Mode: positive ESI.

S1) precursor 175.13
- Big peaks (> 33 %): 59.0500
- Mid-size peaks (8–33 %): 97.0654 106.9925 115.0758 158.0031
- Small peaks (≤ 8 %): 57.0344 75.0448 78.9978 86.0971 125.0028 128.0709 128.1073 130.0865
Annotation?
Fragments with one fitting formula: 130.0865 C6H12NO2+, 115.0758 C6H11O2+. Retention time: 1413 s.

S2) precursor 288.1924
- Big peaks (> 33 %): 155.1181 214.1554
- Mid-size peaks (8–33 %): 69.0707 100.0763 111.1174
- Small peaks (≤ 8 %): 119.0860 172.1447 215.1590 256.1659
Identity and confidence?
Fragments with one fitting formula: 172.1447 C8H18N3O+, 155.1181 C8H15N2O+, 111.1174 C8H15+, 100.0763 C5H10NO+. Retention time: 1414 s.

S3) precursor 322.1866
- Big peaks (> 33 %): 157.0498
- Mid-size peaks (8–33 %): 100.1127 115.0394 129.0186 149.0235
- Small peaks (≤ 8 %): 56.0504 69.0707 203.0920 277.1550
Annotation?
Fragments with one fitting formula: 115.0394 C5H7O3+, 100.1127 C6H14N+. Retention time: 1414 s.

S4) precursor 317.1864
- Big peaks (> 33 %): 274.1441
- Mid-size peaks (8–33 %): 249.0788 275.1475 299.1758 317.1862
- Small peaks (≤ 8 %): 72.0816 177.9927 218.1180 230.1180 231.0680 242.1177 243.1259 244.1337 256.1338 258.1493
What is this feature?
Likely metal adduct ion. Estimated probability 0.59. Retention time: 1421 s.

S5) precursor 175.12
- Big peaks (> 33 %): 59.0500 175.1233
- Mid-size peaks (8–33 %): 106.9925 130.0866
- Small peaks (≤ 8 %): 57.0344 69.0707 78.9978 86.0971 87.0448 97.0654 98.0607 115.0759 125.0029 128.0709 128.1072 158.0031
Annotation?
Fragments with one fitting formula: 130.0866 C6H12NO2+, 128.0709 C6H10NO2+, 115.0759 C6H11O2+. Retention time: 1422 s.

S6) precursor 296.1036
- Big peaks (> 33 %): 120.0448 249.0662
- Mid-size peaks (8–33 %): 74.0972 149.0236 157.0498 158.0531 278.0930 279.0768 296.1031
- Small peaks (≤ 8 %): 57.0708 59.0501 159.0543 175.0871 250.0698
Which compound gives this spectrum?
No annotation. Retention time: 1422 s.

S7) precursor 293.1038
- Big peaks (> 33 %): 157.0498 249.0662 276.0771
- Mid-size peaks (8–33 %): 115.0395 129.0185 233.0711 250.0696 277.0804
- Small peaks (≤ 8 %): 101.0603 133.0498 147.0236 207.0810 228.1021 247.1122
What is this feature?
Fragments with one fitting formula: 157.0498 C7H9O4+, 129.0185 C5H5O4+, 115.0395 C5H7O3+, 101.0603 C5H9O2+. Retention time: 1424 s.

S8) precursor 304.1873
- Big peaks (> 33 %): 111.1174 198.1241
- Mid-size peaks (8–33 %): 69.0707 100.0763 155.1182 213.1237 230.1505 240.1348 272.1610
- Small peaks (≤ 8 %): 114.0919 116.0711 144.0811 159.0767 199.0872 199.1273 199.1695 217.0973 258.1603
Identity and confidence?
Fragments with one fitting formula: 155.1182 C8H15N2O+, 116.0711 C5H10NO2+, 114.0919 C6H12NO+, 111.1174 C8H15+, 100.0763 C5H10NO+. Retention time: 1426 s.

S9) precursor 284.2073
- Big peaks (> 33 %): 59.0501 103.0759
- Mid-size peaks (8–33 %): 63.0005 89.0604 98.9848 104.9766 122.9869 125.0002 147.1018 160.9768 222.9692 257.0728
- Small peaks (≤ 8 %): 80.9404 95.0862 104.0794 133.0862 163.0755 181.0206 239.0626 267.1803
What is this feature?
No annotation. Retention time: 1426 s.

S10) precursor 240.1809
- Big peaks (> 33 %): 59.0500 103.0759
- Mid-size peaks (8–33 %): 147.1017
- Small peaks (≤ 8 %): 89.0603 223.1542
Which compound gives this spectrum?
Not annotated. Retention time: 1431 s.

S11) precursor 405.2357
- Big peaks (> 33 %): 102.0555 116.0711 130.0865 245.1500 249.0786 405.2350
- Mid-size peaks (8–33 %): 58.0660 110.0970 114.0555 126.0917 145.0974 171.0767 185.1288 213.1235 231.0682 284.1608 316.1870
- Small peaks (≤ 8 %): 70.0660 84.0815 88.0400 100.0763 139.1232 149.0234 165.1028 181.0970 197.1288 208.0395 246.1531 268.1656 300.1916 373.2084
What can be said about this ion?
Fragments with one fitting formula: 171.0767 C7H11N2O3+, 149.0234 C8H5O3+, 145.0974 C6H13N2O2+, 139.1232 C8H15N2+, 130.0865 C6H12NO2+, 126.0917 C7H12NO+, 116.0711 C5H10NO2+, 114.0555 C5H8NO2+, 110.0970 C7H12N+, 102.0555 C4H8NO2+, 100.0763 C5H10NO+. Retention time: 1433 s.

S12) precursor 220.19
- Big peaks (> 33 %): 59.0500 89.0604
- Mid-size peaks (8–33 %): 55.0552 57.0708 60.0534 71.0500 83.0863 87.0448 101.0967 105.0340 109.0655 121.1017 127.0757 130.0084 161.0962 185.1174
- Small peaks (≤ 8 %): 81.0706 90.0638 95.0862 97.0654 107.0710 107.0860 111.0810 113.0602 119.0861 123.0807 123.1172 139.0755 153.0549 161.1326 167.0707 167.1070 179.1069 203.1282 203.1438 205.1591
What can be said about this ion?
Fragments with one fitting formula: 101.0967 C6H13O+, 89.0604 C4H9O2+. Retention time: 1440 s.

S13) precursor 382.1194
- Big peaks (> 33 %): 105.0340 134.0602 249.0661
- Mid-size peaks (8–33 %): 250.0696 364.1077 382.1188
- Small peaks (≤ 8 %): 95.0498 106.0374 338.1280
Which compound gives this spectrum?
Unassigned. Retention time: 1441 s.

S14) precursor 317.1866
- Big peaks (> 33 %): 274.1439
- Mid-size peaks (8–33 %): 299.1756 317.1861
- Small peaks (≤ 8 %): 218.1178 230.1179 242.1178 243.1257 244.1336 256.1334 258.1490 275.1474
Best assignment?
Likely metal adduct ion. Estimated probability 0.59. Retention time: 1441 s.

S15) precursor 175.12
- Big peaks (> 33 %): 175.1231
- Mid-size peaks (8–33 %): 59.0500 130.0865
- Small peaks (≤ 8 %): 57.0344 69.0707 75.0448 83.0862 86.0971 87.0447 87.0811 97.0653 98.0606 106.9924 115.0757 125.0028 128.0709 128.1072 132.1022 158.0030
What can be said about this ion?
Fragments with one fitting formula: 130.0865 C6H12NO2+, 128.1072 C7H14NO+, 115.0757 C6H11O2+, 98.0606 C5H8NO+, 86.0971 C5H12N+. Retention time: 1442 s.

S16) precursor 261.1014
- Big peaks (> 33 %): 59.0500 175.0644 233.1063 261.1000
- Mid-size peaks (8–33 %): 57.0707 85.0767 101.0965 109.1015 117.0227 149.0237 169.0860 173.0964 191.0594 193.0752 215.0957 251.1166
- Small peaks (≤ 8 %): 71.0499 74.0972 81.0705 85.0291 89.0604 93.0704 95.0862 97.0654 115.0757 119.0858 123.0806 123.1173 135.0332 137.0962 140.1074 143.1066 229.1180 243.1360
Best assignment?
Fragments with one fitting formula: 109.1015 C8H13+, 101.0965 C6H13O+, 85.0767 C4H9N2+. Retention time: 1442 s.

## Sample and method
Sample origin: Aspergillus terreus
Acquired on: Q Exactive
Data set: FAC-MS A terreus
